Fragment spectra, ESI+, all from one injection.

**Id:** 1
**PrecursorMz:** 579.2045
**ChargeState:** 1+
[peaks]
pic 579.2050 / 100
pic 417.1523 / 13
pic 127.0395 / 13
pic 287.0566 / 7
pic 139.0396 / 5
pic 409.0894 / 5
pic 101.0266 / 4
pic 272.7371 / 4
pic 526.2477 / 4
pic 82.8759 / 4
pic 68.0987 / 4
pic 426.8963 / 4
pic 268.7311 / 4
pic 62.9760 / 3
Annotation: Ion formula probably C26H36NaO13+. Retention 170 s.

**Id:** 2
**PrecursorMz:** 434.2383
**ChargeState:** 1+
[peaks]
pic 191.1064 / 100 C12H15O2+
pic 434.2382 / 21 C20H36NO9+ precursor
pic 209.1165 / 13 C12H17O3+
pic 149.0958 / 10 C10H13O+
pic 99.0442 / 7 C5H7O2+
pic 173.0962 / 5 C12H13O+
pic 145.1011 / 4 C11H13+
pic 131.0859 / 4 C10H11+
Annotation: Ion C20H36NO9+, likely [M+NH4]+ of C20H32O9; structure open. Retention 145 s.

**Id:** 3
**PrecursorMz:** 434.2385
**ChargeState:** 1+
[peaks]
pic 191.1064 / 100 C12H15O2+
pic 209.1169 / 15 C12H17O3+
pic 149.0950 / 9
pic 227.7432 / 8
pic 173.0957 / 8 C12H13O+
pic 233.0289 / 7 C8H9O8+
pic 112.0934 / 7
pic 100.0237 / 7
Annotation: Ion C20H36NO9+, likely [M+NH4]+ of C20H32O9; structure open. Retention 141 s.

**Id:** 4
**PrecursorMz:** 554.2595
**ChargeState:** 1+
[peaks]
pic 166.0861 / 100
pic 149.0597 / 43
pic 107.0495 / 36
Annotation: Tentative formulas, best first: C27H40NO11+ (score 0.77, explains 71%). If right, neutral C27H36O11, [M+NH4]+. Under C27H40NO11+: fragments: 166.0861 C9H12NO2+, 149.0597 C9H9O2+, 107.0495 C7H7O+. Retention 144 s.

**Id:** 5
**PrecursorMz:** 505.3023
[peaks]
pic 84.0813 / 100 C5H10N+
pic 203.0523 / 70
pic 505.2997 / 64 C26H41N4O6+ precursor
pic 223.1440 / 35 C12H19N2O2+
pic 375.1919 / 34 C20H27N2O5+ loss of C6H14N2O
pic 347.1960 / 20 C19H27N2O4+ loss of C7H14N2O2
pic 336.2274 / 19 C18H30N3O3+ loss of C8H11NO3
pic 487.2904 / 13 C26H39N4O5+ loss of H2O
pic 325.1039 / 10
pic 488.2783 / 7
pic 137.0596 / 7 C8H9O2+
pic 129.1019 / 6 C6H13N2O+
pic 236.0400 / 5
pic 100.8934 / 4
pic 141.8746 / 4
Annotation: Ion formula probably C26H41N4O6+. Retention 127 s.

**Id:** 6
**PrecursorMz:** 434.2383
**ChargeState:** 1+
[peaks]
pic 191.1066 / 100 C12H15O2+
pic 434.2390 / 22 C20H36NO9+ precursor
pic 209.1166 / 16 C12H17O3+
pic 149.0963 / 10 C10H13O+
pic 99.0446 / 8 C5H7O2+
pic 360.0235 / 8
pic 378.0319 / 7
pic 173.0952 / 7 C12H13O+
pic 145.1011 / 4 C11H13+
Annotation: Ion C20H36NO9+, likely [M+NH4]+ of C20H32O9; structure open. Retention 146 s.

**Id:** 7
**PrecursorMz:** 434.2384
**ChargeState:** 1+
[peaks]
pic 191.1064 / 100 C12H15O2+
pic 434.2365 / 28 C20H36NO9+ precursor
pic 99.0441 / 13 C5H7O2+
pic 149.0961 / 13 C10H13O+
pic 209.1167 / 9 C12H17O3+
pic 353.6976 / 7
pic 337.7130 / 7
pic 401.3918 / 6
pic 211.8476 / 6
pic 112.8856 / 5
pic 58.0547 / 5
pic 101.9968 / 5
Annotation: Ion C20H36NO9+, likely [M+NH4]+ of C20H32O9; structure open. Retention 143 s.

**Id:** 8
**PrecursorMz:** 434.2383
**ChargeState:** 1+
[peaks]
pic 191.1064 / 100 C12H15O2+
pic 209.1169 / 17 C12H17O3+
pic 434.2382 / 12 C20H36NO9+ precursor
pic 149.0960 / 9 C10H13O+
pic 360.0233 / 8
pic 99.0442 / 7 C5H7O2+
pic 173.0958 / 7 C12H13O+
Annotation: Ion C20H36NO9+, likely [M+NH4]+ of C20H32O9; structure open. Retention 144 s.

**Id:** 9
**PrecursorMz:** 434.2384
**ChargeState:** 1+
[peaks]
pic 191.1064 / 100 C12H15O2+
pic 434.2391 / 27 C20H36NO9+ precursor
pic 209.1172 / 19 C12H17O3+
pic 149.0961 / 8 C10H13O+
pic 173.0968 / 6 C12H13O+
pic 387.9839 / 6
pic 99.0441 / 6 C5H7O2+
pic 408.8313 / 6
pic 383.8921 / 5
pic 292.8732 / 5
pic 112.0150 / 5
pic 289.2840 / 5
Annotation: Ion C20H36NO9+, likely [M+NH4]+ of C20H32O9; structure open. Retention 142 s.

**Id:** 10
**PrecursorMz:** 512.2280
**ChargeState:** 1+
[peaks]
pic 137.0598 / 100 C8H9O2+
pic 512.2261 / 66 C28H34NO8+ precursor
pic 314.1384 / 31 C18H20NO4+ loss of C10H14O4
pic 315.1482 / 18
pic 311.1271 / 9 C19H19O4+
pic 464.2051 / 9
pic 285.1137 / 9
pic 323.1297 / 9
pic 164.0710 / 8 C9H10NO2+
pic 336.4001 / 8
pic 166.0873 / 8 C9H12NO2+
pic 149.0606 / 7 C9H9O2+
pic 227.8400 / 7
pic 82.8757 / 6
pic 164.8642 / 6
pic 63.0348 / 6
Annotation: Ion C28H34NO8+, likely [M+H]+ of C28H33NO8; structure open. Retention 126 s.
Chance of each structure for C28H33NO8 [M+H]+: COc1cc(C(O)C(CO)Oc2ccc(CCC3NCCc4cc(O)c(O)cc43)cc2OC)ccc1O (in silico) 0.14; something else 0.86

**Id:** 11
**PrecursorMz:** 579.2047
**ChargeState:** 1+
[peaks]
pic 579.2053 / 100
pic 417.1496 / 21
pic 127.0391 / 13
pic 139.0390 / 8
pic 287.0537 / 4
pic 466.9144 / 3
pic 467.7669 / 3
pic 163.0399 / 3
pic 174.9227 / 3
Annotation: Composition C26H36NaO13+; not identified further. This scan alone may not settle the call. Retention 169 s.

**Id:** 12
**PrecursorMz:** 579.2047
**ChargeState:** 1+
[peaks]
pic 579.2043 / 100 C26H36NaO13+ precursor
pic 417.1513 / 18 C20H26NaO8+ loss of C6H10O5
pic 127.0389 / 11 C6H7O3+
pic 139.0390 / 5 C7H7O3+
pic 163.0389 / 4 C9H7O3+
pic 409.0910 / 4
pic 247.0607 / 4 C13H11O5+
pic 287.0548 / 4 C15H11O6+
pic 271.0608 / 4 C15H11O5+
pic 275.0534 / 3 C12H12NaO6+
pic 301.0688 / 2 C14H14NaO6+
pic 289.0714 / 2 C15H13O6+
pic 123.0440 / 2 C7H7O2+
pic 283.0606 / 2 C16H11O5+
pic 525.0096 / 2
pic 490.2274 / 1
pic 165.0542 / 1 C9H9O3+
pic 291.0854 / 1
pic 427.1037 / 1
pic 478.1693 / 1
pic 193.0711 / 1 C7H13O6+
pic 259.0597 / 1 C14H11O5+
Annotation: Ion formula probably C26H36NaO13+. Retention 178 s.

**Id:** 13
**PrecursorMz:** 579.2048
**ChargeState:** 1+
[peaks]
pic 579.2042 / 100 C26H36NaO13+ precursor
pic 417.1512 / 25 C20H26NaO8+ loss of C6H10O5
pic 127.0390 / 13 C6H7O3+
pic 139.0386 / 5 C7H7O3+
pic 287.0534 / 4 C13H12NaO6+
pic 271.0609 / 4 C15H11O5+
pic 95.8826 / 3
pic 247.0612 / 3
pic 406.1962 / 3 C20H31NaO7+•
pic 79.0155 / 3 C3H4NaO+
pic 58.9890 / 3
Annotation: Ion formula probably C26H36NaO13+. Retention 168 s.
Chance of each structure for C26H36O13 [M+Na]+: Glaucarubolone 15-O-glucopyranoside, CC1=CC(=O)C(O)C2(C)C1CC1OC(=O)C(OC3OC(CO)C(O)C(O)C3O)C3C(C)C(O)C4(O)OCC13C42 0.11; something else 0.89

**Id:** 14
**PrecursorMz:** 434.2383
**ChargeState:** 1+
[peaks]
pic 191.1064 / 100 C12H15O2+
pic 209.1182 / 20 C12H17O3+
pic 434.2384 / 18 C20H36NO9+ precursor
pic 99.0444 / 10 C5H7O2+
pic 149.0961 / 8 C10H13O+
pic 173.0960 / 7 C12H13O+
Annotation: Ion C20H36NO9+, likely [M+NH4]+ of C20H32O9; structure open. Retention 146 s.

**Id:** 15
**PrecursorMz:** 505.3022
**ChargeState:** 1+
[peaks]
pic 84.0813 / 100 C5H10N+
pic 505.3012 / 30 C26H41N4O6+ precursor
pic 223.1439 / 29 C12H19N2O2+
pic 203.0523 / 24
pic 375.1902 / 23
pic 336.2294 / 14 C20H32O4+•
pic 347.1963 / 14 C19H27N2O4+ loss of C7H14N2O2
pic 129.1023 / 6 C6H13N2O+
pic 325.1044 / 4
pic 137.0599 / 4 C8H9O2+
pic 487.2900 / 4
Annotation: Ion formula probably C26H41N4O6+. Retention 126 s.

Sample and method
Organism or sample type: Dioon edule
Instrument: Orbitrap Fusion
Material: stem
Setting: botanical garden, adult live plants
Data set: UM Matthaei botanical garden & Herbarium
Tags: Plant peptides
MassIVE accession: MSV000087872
